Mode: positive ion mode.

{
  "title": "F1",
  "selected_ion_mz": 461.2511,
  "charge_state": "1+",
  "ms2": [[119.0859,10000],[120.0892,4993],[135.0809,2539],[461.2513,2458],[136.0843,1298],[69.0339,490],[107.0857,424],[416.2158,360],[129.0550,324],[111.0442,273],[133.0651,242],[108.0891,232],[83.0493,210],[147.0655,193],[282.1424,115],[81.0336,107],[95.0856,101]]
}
Tentative composition C24H38NaO7+. A better scan would help confirm this. Confidence 0.73. Observed at 286 s.
Peak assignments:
461.2513 precursor
135.0809 C9H11O+
119.0859 C9H11+
107.0857 C8H11+
69.0339 C4H5O+

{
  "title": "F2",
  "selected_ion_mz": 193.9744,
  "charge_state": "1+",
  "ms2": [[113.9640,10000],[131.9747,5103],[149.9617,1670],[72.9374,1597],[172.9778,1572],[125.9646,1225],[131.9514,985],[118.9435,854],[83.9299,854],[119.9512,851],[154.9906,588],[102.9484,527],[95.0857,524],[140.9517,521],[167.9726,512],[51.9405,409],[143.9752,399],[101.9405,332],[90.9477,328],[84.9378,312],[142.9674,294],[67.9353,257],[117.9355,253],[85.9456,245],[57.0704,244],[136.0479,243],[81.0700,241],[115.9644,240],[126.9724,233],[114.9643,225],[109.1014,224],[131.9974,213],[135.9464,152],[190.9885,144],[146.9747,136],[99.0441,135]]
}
Reads as inorganic or metal-containing ion. Confidence 0.80. Observed at 285 s.

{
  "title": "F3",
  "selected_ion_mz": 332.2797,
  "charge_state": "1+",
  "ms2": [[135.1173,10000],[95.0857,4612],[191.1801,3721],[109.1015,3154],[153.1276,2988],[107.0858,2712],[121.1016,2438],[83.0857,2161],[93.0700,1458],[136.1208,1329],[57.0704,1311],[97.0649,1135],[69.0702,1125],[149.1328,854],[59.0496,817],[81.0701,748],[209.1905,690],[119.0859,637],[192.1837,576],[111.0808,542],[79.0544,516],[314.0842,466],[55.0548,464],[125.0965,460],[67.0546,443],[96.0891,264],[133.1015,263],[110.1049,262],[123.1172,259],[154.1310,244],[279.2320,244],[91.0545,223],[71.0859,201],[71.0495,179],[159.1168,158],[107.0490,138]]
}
C18H38NO4+; most likely C18H34O4 as [M+NH4]+. No structure assigned. Confidence 0.88. Observed at 285 s.
Peak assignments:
153.1276 C10H17O+
149.1328 C11H17+
135.1173 C10H15+
125.0965 C8H13O+
121.1016 C9H13+
119.0859 C9H11+
111.0808 C7H11O+
109.1015 C8H13+
107.0858 C8H11+
97.0649 C6H9O+
95.0857 C7H11+
93.0700 C7H9+
83.0857 C6H11+
81.0701 C6H9+
79.0544 C6H7+
69.0702 C5H9+
67.0546 C5H7+
59.0496 C3H7O+
57.0704 C4H9+
55.0548 C4H7+
Possible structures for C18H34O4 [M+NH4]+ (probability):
CC(C)CC(C)(C#CC(C)(CC(C)C)OCCO)OCCO 0.29
none of these 0.71

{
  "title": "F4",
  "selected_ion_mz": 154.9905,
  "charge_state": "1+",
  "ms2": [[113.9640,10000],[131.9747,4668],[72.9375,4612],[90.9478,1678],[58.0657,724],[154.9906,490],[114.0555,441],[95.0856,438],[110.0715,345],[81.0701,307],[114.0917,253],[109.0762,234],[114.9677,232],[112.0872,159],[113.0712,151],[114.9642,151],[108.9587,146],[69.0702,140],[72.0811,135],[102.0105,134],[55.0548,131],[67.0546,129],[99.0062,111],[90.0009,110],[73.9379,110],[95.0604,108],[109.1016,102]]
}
Reads as inorganic or metal-containing ion. Confidence 0.80. Observed at 285 s.

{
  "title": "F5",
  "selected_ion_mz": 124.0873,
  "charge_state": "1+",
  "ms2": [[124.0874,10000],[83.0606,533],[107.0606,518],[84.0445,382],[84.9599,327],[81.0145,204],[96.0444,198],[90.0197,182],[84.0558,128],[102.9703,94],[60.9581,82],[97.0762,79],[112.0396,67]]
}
Ion formula C6H10N3+; adduct and structure open. Observed at 284 s.

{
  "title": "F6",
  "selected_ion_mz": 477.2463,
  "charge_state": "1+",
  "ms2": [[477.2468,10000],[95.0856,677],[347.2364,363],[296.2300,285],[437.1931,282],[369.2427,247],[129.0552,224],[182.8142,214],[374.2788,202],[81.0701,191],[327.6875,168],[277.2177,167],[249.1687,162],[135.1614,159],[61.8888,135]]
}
Tentative composition C24H38NaO8+. Observed at 286 s.

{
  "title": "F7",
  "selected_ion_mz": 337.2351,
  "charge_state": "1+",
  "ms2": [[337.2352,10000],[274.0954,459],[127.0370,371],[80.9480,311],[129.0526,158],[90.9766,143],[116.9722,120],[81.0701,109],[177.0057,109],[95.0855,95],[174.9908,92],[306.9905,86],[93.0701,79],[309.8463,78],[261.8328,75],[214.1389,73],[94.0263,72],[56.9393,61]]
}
Ion formula C18H34NaO4+; adduct and structure open. This ion alone may not settle the call. Observed at 284 s.

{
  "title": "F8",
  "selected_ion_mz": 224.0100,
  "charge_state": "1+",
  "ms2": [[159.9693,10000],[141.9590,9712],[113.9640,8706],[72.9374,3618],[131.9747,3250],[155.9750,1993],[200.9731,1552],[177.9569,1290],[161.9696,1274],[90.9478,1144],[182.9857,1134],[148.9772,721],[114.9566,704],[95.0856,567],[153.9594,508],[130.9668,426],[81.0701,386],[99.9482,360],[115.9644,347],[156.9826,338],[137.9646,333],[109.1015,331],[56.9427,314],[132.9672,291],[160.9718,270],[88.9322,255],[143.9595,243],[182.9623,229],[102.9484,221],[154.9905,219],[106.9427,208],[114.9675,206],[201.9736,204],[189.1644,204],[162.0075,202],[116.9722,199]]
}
Reads as inorganic or metal-containing ion. Confidence 0.80. Observed at 286 s.

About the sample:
Sample origin: Mus musculus
MS platform: Q Exactive
Time: 10 weeks
Material: blood plasma
Title: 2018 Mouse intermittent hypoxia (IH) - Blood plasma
